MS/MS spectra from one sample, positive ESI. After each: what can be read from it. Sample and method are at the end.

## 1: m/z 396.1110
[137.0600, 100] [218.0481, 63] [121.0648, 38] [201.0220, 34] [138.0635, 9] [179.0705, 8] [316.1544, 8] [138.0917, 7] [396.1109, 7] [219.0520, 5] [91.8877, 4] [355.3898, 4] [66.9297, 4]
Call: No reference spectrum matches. Ranked ion formulas (unconfirmed): C18H22NO7S+, score 0.57. Assuming C18H22NO7S+: fragments: 316.1544 C18H22NO4+, 218.0481 C8H12NO4S+, 201.0220 C8H9O4S+, 179.0705 C10H11O3+, 138.0917 C8H12NO+, 137.0600 C8H9O2+, 121.0648 C8H9O+. tR 2.8 min.

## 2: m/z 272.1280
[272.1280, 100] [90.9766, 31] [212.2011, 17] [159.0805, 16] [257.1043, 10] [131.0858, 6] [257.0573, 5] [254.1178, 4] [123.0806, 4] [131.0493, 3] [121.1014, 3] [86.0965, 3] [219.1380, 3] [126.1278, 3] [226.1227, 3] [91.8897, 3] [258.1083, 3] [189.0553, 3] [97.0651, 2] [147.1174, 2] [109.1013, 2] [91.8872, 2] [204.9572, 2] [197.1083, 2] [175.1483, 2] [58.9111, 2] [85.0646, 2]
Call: Likely formula C16H17NO3 ([M+H]+, ion C16H18NO3+). tR 3.7 min.

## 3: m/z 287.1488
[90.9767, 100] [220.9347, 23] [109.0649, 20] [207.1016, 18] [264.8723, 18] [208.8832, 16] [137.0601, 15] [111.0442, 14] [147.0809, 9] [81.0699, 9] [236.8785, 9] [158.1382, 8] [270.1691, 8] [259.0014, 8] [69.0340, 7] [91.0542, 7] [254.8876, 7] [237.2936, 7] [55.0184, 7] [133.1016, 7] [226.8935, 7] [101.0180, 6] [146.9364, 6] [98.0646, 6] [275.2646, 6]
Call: Tentative composition C14H23O6+. Another ion of the same compound would help confirm this. Much of the strong signal is not assigned to this ion. tR 1.2 min.

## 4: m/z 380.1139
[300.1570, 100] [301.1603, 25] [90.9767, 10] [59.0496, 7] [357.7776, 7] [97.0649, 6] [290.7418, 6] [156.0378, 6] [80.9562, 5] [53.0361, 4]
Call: Tentative composition C16H23NNaO6S+. (p = 0.78). tR 3.5 min.
Fragment ions: 59.0496 = C3H7O+; 97.0649 = C6H9O+; 300.1570 = C16H23NNaO3+ (SO3 lost)

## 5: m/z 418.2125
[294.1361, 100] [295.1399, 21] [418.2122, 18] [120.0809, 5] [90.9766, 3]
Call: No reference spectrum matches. Ranked ion formulas (unconfirmed): C25H28N3O3+, score 0.27. Fragments with one fitting formula: 120.0809 C8H10N+. tR 3.3 min.

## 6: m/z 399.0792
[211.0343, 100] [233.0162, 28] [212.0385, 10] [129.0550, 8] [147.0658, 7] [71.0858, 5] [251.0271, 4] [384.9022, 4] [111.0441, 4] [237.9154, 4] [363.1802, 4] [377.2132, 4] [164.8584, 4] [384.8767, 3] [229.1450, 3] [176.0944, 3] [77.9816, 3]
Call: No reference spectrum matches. No formula scored well. Fragments with one fitting formula: 147.0658 C6H11O4+, 129.0550 C6H9O3+. tR 2.7 min.

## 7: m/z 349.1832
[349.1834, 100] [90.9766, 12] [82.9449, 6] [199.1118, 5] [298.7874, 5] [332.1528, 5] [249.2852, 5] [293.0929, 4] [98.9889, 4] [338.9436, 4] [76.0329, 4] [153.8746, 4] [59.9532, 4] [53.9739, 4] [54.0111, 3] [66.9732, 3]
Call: Composition C14H30NaO8+; not identified further. Another ion of the same compound would help confirm this. tR 2.2 min.

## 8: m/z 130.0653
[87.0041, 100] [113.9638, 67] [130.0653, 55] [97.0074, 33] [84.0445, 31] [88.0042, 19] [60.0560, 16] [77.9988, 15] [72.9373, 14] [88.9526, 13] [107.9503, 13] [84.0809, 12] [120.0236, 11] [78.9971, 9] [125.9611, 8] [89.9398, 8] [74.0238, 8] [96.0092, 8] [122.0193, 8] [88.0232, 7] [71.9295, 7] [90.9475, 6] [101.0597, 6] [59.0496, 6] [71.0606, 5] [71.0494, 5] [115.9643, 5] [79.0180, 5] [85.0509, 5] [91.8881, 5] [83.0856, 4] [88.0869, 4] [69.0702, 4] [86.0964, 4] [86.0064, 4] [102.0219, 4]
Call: Tentative composition C9H8N+. Another ion of the same compound would help confirm this. Much of the strong signal is not assigned to this ion. tR 2.7 min.

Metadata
Organism or sample type: Homo sapiens
Acquired on: Q Exactive
Preparation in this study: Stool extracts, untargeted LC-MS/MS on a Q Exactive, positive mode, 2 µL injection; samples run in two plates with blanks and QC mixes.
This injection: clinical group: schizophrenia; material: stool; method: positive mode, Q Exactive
Project: Schizophrenia and aging study
